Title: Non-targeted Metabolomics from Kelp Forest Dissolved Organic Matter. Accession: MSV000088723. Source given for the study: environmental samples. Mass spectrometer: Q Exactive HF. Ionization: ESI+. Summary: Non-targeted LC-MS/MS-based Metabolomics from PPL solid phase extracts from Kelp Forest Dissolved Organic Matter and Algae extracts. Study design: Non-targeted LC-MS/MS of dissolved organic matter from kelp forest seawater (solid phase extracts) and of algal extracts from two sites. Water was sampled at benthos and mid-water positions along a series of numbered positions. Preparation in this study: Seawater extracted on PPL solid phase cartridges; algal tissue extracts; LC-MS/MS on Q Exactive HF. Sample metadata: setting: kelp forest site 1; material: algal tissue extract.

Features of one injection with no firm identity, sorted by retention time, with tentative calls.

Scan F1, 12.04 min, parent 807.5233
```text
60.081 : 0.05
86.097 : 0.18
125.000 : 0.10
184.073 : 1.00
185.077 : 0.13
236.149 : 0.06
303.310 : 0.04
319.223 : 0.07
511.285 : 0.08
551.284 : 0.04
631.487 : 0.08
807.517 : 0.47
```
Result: Small ions: 86.097 C5H12N+, 60.081 C3H10N+. No confident formula. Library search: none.

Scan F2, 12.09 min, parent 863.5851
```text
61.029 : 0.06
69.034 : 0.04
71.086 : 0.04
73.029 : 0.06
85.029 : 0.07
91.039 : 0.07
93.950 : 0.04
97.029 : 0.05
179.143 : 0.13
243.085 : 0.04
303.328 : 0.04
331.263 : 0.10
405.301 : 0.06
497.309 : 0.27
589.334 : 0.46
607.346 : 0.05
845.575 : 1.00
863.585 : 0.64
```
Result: Small ions: 97.029 C5H5O2+, 91.039 C3H7O3+, 85.029 C4H5O2+, 73.029 C3H5O2+. No confident formula. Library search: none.

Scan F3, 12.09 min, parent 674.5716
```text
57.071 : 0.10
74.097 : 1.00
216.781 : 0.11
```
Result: Small ions: 74.097 C4H12N+. Tentative formulas, best first: C42H76NO5+ (score 0.65, explains 44%). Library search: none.
